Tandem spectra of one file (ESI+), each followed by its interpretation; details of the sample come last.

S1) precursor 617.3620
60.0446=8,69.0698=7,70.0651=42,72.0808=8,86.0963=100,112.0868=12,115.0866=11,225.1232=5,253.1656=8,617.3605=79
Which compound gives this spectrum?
Tentative composition C26H49N8O9+. (p = 0.79). Eluted at 227 s.
Assigned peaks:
60.0446 C2H6NO+
69.0698 C5H9+
70.0651 C4H8N+
72.0808 C4H10N+
86.0963 C5H12N+
112.0868 C5H10N3+
115.0866 C5H11N2O+
225.1232 C11H17N2O3+
253.1656 C12H21N4O2+
617.3605 C26H49N8O9+ (precursor)

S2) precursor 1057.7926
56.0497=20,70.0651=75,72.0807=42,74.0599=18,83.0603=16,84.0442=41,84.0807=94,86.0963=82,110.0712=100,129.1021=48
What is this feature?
Small ions: 129.1021 C6H13N2O+, 110.0712 C5H8N3+, 86.0963 C5H12N+, 84.0807 C5H10N+, 84.0442 C4H6NO+, 83.0603 C4H7N2+, 74.0599 C3H8NO+, 72.0807 C4H10N+, 70.0651 C4H8N+, 56.0497 C3H6N+. Eluted at 250 s.

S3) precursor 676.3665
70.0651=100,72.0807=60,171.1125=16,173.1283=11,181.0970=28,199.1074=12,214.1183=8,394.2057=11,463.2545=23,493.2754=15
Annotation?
Likely formula C32H49N7O9 ([M+H]+, ion C32H50N7O9+). (p = 0.85). Eluted at 253 s.
Assigned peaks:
70.0651 C4H8N+
72.0807 C4H10N+
171.1125 C8H15N2O2+
173.1283 C8H17N2O2+
181.0970 C9H13N2O2+
199.1074 C9H15N2O3+
214.1183 C9H16N3O3+
394.2057 C17H32NO9+
463.2545 C23H35N4O6+
493.2754 C23H37N6O6+ (loss of C9H13NO3)

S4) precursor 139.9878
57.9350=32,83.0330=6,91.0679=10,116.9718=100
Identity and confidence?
Likely inorganic or metal-containing ion. A better scan would help confirm this. (p = 0.78). Eluted at 273 s.

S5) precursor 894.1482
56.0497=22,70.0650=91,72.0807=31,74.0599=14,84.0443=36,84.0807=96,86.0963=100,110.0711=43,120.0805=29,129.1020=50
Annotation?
Small ions: 129.1020 C6H13N2O+, 120.0805 C8H10N+, 110.0711 C5H8N3+, 86.0963 C5H12N+, 84.0807 C5H10N+, 84.0443 C4H6NO+, 74.0599 C3H8NO+, 72.0807 C4H10N+, 70.0650 C4H8N+, 56.0497 C3H6N+. Eluted at 274 s.

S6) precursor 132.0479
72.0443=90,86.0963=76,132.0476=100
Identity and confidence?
Small ions: 72.0443 C3H6NO+. Eluted at 244 s.

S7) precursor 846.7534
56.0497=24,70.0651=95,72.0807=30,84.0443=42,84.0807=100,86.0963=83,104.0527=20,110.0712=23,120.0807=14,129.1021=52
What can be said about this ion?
Tentative composition C53H100NO6+. (p = 0.80). Eluted at 270 s.
Assigned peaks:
56.0497 C3H6N+
70.0651 C4H8N+
72.0807 C4H10N+
84.0443 C4H6NO+
84.0807 C5H10N+
86.0963 C5H12N+
120.0807 C8H10N+

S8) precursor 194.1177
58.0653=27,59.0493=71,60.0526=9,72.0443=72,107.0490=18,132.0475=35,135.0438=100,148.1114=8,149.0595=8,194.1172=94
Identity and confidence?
Tentative composition C11H16NO2+. (p = 0.76). Eluted at 234 s.
Assigned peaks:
58.0653 C3H8N+ (loss of C8H8O2)
59.0493 C3H7O+ (loss of C8H9NO)
72.0443 C3H6NO+ (loss of C8H10O)
107.0490 C7H7O+ (loss of C4H9NO)
135.0438 C8H7O2+ (loss of C3H9N)
148.1114 C10H14N+ (loss of CH2O2)
149.0595 C9H9O2+ (loss of C2H7N)
194.1172 C11H16NO2+ (precursor)

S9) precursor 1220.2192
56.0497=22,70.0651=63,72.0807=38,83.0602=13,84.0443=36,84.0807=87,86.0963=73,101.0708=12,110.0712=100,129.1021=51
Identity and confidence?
Small ions: 129.1021 C6H13N2O+, 110.0712 C5H8N3+, 101.0708 C4H9N2O+, 86.0963 C5H12N+, 84.0807 C5H10N+, 84.0443 C4H6NO+, 83.0602 C4H7N2+, 72.0807 C4H10N+, 70.0651 C4H8N+, 56.0497 C3H6N+. Eluted at 249 s.

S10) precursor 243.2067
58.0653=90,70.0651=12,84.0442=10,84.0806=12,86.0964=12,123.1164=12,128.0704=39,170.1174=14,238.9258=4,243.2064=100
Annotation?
Tentative composition C13H27N2O2+. (p = 0.66). Eluted at 235 s.
Candidates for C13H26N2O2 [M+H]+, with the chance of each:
propan-2-yl N-(2,2,6,6-tetramethylpiperidin-4-yl)carbamate, CC(C)OC(=O)NC1CC(C)(C)NC(C)(C)C1, p=7%
CCCOC(=O)NC1CC(C)(C)NC(C)(C)C1 (in silico), p=3%
not listed, p=90%
Assigned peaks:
58.0653 C3H8N+ (loss of C10H19NO2)
70.0651 C4H8N+ (loss of C9H19NO2)
84.0442 C4H6NO+ (loss of C9H21NO)
84.0806 C5H10N+ (loss of C8H17NO2)
86.0964 C5H12N+ (loss of C8H15NO2)
123.1164 C9H15+ (loss of C4H12N2O2)
128.0704 C6H10NO2+ (loss of C7H17N)
170.1174 C9H16NO2+ (loss of C4H11N)
243.2064 C13H27N2O2+ (precursor)

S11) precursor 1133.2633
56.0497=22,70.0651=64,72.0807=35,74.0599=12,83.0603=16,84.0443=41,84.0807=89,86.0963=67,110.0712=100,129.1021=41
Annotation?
Small ions: 129.1021 C6H13N2O+, 110.0712 C5H8N3+, 86.0963 C5H12N+, 84.0807 C5H10N+, 84.0443 C4H6NO+, 83.0603 C4H7N2+, 74.0599 C3H8NO+, 72.0807 C4H10N+, 70.0651 C4H8N+, 56.0497 C3H6N+. Eluted at 252 s.

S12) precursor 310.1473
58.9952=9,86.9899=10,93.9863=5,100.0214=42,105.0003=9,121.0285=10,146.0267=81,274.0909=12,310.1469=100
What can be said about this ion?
Formula candidates: C16H24NO3S+ 0.62. The first would be C16H23NO3S as [M+H]+. If C16H24NO3S+: assigned ions: 146.0267 C5H8NO2S+, 121.0285 C7H5O2+, 105.0003 C3H5O2S+, 100.0214 C4H6NS+, 86.9899 C3H3OS+, 58.9952 C2H3S+. Eluted at 213 s.

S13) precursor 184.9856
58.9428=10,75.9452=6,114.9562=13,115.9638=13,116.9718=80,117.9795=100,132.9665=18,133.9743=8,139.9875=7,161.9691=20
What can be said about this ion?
Likely inorganic or metal-containing ion. (p = 0.80). Eluted at 227 s.

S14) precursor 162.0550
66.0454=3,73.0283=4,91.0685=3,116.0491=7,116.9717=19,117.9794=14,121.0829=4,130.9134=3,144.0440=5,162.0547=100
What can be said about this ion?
The ion is C9H8NO2+. A better scan would help confirm this. Eluted at 234 s.

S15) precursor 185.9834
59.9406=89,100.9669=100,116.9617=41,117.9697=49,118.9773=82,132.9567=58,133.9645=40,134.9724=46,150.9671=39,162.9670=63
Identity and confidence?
Likely inorganic or metal-containing ion. (p = 0.80). Eluted at 253 s.

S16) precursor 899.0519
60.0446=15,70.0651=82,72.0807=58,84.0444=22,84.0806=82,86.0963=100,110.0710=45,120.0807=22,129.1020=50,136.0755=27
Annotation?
Small ions: 136.0755 C8H10NO+, 129.1020 C6H13N2O+, 120.0807 C8H10N+, 110.0710 C5H8N3+, 86.0963 C5H12N+, 84.0806 C5H10N+, 84.0444 C4H6NO+, 72.0807 C4H10N+, 70.0651 C4H8N+, 60.0446 C2H6NO+. Eluted at 274 s.

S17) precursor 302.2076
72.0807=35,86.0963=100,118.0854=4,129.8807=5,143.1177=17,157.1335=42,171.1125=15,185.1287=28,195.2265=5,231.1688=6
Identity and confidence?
[M+H]+ of C14H27N3O4; a weak lead is Ala-Ile-Val, CCC(C)C(NC(=O)C(C)N)C(=O)NC(C(=O)O)C(C)C or something close to it. (p = 0.57). Eluted at 224 s.
Candidates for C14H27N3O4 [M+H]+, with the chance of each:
Ala-Ile-Val, CCC(C)C(NC(=O)C(C)N)C(=O)NC(C(=O)O)C(C)C, p=57%
Ala-Leu-Val, CC(C)CC(NC(=O)C(C)N)C(=O)NC(C(=O)O)C(C)C, p=6%
not listed, p=37%
Assigned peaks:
72.0807 C4H10N+
86.0963 C5H12N+
118.0854 C5H12NO2+ (loss of C9H16N2O2)
143.1177 C7H15N2O+ (loss of C7H13NO3)
157.1335 C8H17N2O+ (loss of C6H11NO3)
171.1125 C8H15N2O2+ (loss of C6H13NO2)
185.1287 C9H17N2O2+ (loss of C5H11NO2)

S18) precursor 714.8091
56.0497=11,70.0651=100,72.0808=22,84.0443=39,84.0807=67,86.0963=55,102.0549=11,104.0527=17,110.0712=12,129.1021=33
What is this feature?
Small ions: 129.1021 C6H13N2O+, 110.0712 C5H8N3+, 102.0549 C4H8NO2+, 86.0963 C5H12N+, 84.0807 C5H10N+, 84.0443 C4H6NO+, 72.0808 C4H10N+, 70.0651 C4H8N+, 56.0497 C3H6N+. Eluted at 271 s.

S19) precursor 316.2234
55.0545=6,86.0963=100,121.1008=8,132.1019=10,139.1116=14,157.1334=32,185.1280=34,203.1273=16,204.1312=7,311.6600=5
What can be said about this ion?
Likely formula C15H29N3O4 ([M+H]+, ion C15H30N3O4+). (p = 0.81). Eluted at 248 s.
Assigned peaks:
55.0545 C4H7+
86.0963 C5H12N+
121.1008 C9H13+ (loss of C6H17N3O4)
132.1019 C6H14NO2+ (loss of C9H16N2O2)
139.1116 C9H15O+ (loss of C6H15N3O3)
157.1334 C8H17N2O+ (loss of C7H13NO3)
185.1280 C9H17N2O2+ (loss of C6H13NO2)
203.1273 C10H19O4+ (loss of C5H11N3)

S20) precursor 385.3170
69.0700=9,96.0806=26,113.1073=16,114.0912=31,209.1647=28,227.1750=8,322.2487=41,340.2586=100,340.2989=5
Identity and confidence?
Formula candidates: C20H41N4O3+ 0.77. The first would be C20H40N4O3 as [M+H]+. If C20H41N4O3+: fragment formulas: 340.2586 C18H34N3O3+, 322.2487 C18H32N3O2+, 227.1750 C12H23N2O2+, 209.1647 C12H21N2O+, 114.0912 C6H12NO+, 113.1073 C6H13N2+, 96.0806 C6H10N+, 69.0700 C5H9+. Mass differences fit C2H7N to 340.2586. Eluted at 232 s.

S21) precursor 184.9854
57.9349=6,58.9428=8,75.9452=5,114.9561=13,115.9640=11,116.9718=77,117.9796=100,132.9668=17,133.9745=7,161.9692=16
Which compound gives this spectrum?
Likely inorganic or metal-containing ion. (p = 0.80). Eluted at 266 s.

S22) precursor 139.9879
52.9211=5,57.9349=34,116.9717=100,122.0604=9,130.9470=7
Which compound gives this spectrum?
Likely inorganic or metal-containing ion. A better scan would help confirm this. (p = 0.78). Eluted at 239 s.

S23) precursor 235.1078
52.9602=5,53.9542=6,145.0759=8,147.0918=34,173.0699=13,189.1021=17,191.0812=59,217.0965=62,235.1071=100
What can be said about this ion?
Tentatively 4-(2-hydroxyethyl)-6,7-dimethyl-1H-quinoxaline-2,3-dione, Cc1cc2[nH]c(=O)c(=O)n(CCO)c2cc1C (C12H14N2O3, [M+H]+). (p = 0.58). Eluted at 254 s.
Candidates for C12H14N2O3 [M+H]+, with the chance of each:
4-(2-hydroxyethyl)-6,7-dimethyl-1H-quinoxaline-2,3-dione, Cc1cc2[nH]c(=O)c(=O)n(CCO)c2cc1C, p=58%
not listed, p=42%
Assigned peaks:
145.0759 C9H9N2+ (loss of C3H6O3)
147.0918 C9H11N2+ (loss of C3H4O3)
173.0699 C10H9N2O+ (loss of C2H6O2)
189.1021 C11H13N2O+ (loss of CH2O2)
191.0812 C10H11N2O2+ (loss of C2H4O)
217.0965 C12H13N2O2+ (loss of H2O)
235.1071 C12H15N2O3+ (precursor)

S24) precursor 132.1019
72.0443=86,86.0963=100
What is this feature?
[M+H]+ of C6H13NO2; a weak lead is Leucine, CC(C)CC(N)C(=O)O or something close to it. Class: Carboxylic acids and derivatives. (p = 0.68). Eluted at 243 s.
Candidates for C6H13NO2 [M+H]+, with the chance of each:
Leucine, CC(C)CC(N)C(=O)O, p=68%
Isoleucine, CCC(C)C(N)C(=O)O, p=4%
not listed, p=28%
Assigned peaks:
72.0443 C3H6NO+ (loss of C3H8O)
86.0963 C5H12N+ (loss of CH2O2)

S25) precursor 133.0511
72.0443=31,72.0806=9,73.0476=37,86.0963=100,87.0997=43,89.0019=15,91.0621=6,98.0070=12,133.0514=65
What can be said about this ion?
Small ions: 72.0806 C4H10N+, 72.0443 C3H6NO+. Eluted at 244 s.

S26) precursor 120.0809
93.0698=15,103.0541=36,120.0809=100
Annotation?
The ion is C8H10N+. A better scan would help confirm this. (p = 0.95). Eluted at 256 s.
Assigned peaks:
93.0698 C7H9+ (loss of HCN)
103.0541 C8H7+ (loss of NH3)
120.0809 C8H10N+ (precursor)

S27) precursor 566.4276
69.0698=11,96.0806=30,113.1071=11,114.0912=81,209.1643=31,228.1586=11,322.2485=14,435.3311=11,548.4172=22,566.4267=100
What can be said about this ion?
Tentatively O=C1CCCCCNC(=O)CCCCCNC(=O)CCCCCNC(=O)CCCCCNC(=O)CCCCCN1 (C30H55N5O5, [M+H]+). (p = 0.57). Eluted at 261 s.
Candidates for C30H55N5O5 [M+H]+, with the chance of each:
O=C1CCCCCNC(=O)CCCCCNC(=O)CCCCCNC(=O)CCCCCNC(=O)CCCCCN1, p=57%
not listed, p=43%
Assigned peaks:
69.0698 C5H9+
96.0806 C6H10N+
113.1071 C6H13N2+
114.0912 C6H12NO+
209.1643 C12H21N2O+
228.1586 C12H22NO3+
322.2485 C18H32N3O2+
435.3311 C24H43N4O3+ (loss of C6H13NO2)
548.4172 C30H54N5O4+ (loss of H2O)
566.4267 C30H56N5O5+ (precursor)

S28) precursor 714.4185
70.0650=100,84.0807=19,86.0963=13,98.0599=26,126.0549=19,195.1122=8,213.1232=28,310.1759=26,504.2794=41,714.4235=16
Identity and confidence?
Small ions: 126.0549 C6H8NO2+, 98.0599 C5H8NO+, 86.0963 C5H12N+, 84.0807 C5H10N+, 70.0650 C4H8N+. Eluted at 228 s.

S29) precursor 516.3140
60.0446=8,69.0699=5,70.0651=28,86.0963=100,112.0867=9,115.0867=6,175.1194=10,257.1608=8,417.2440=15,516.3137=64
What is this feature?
Likely formula C22H41N7O7 ([M+H]+, ion C22H42N7O7+). (p = 0.85). Eluted at 240 s.
Assigned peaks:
60.0446 C2H6NO+
69.0699 C5H9+
70.0651 C4H8N+
86.0963 C5H12N+
112.0867 C5H10N3+
115.0867 C5H11N2O+
175.1194 C6H15N4O2+
257.1608 C11H21N4O3+
417.2440 C17H33N6O6+ (loss of C5H9NO)
516.3137 C22H42N7O7+ (precursor)

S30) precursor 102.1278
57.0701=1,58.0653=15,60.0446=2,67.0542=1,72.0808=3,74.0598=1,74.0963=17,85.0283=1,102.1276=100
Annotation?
Tentatively Triethylamine, CCN(CC)CC (C6H15N, [M+H]+). Class: Organonitrogen compounds. (p = 0.55). Eluted at 230 s.
Candidates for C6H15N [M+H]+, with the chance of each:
Triethylamine, CCN(CC)CC, p=55%
not listed, p=45%
Assigned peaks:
57.0701 C4H9+ (loss of C2H7N)
58.0653 C3H8N+ (loss of C3H8)
72.0808 C4H10N+ (loss of C2H6)
74.0963 C4H12N+ (loss of C2H4)
102.1276 C6H16N+ (precursor)

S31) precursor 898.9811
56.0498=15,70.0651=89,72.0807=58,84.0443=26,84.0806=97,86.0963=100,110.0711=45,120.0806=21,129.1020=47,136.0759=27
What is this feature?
Small ions: 136.0759 C8H10NO+, 129.1020 C6H13N2O+, 120.0806 C8H10N+, 110.0711 C5H8N3+, 86.0963 C5H12N+, 84.0806 C5H10N+, 84.0443 C4H6NO+, 72.0807 C4H10N+, 70.0651 C4H8N+, 56.0498 C3H6N+. Eluted at 274 s.

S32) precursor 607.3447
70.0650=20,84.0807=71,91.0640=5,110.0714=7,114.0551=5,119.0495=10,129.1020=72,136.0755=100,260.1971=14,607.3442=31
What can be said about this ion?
Tentative composition C29H47N6O8+. Another ion of the same compound would help confirm this. (p = 0.65). Eluted at 244 s.
Assigned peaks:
70.0650 C4H8N+
84.0807 C5H10N+
110.0714 C5H8N3+
114.0551 C5H8NO2+
119.0495 C8H7O+
129.1020 C6H13N2O+
136.0755 C8H10NO+
260.1971 C12H26N3O3+
607.3442 C29H47N6O8+ (precursor)

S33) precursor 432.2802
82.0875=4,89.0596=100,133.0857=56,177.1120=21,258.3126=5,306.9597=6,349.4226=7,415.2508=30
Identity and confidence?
Likely Nonaethylene glycol, OCCOCCOCCOCCOCCOCCOCCOCCOCCO (C18H38O10, [M+NH4]+). Class: Organooxygen compounds. (p = 0.87). Eluted at 241 s.
Candidates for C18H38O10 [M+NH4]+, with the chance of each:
Nonaethylene glycol, OCCOCCOCCOCCOCCOCCOCCOCCOCCO, p=87%
not listed, p=13%
Assigned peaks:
89.0596 C4H9O2+ (*CCOCCO)
133.0857 C6H13O3+ (*CCOCCOCCO)
177.1120 C8H17O4+ (*CCOCCOCCOCCO)

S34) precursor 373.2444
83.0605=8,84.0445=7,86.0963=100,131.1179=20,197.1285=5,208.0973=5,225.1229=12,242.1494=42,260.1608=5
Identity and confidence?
[M+H]+ of C17H32N4O5; a weak lead is Gln-Leu-Ile, CCC(C)C(NC(=O)C(CC(C)C)NC(=O)C(N)CCC(N)=O)C(=O)O or something close to it. (p = 0.51). Eluted at 244 s.
Assigned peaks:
83.0605 C4H7N2+
84.0445 C4H6NO+
86.0963 C5H12N+
131.1179 C6H15N2O+
197.1285 C10H17N2O2+ (loss of C7H16N2O3)
225.1229 C11H17N2O3+ (loss of C6H16N2O2)
242.1494 C11H20N3O3+ (loss of C6H13NO2)
260.1608 C11H22N3O4+ (loss of C6H11NO)

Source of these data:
Species: Mus musculus
Acquired on: Q Exactive
Sample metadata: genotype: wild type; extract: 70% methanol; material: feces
Dataset: BAAT knockout mouse metabolome
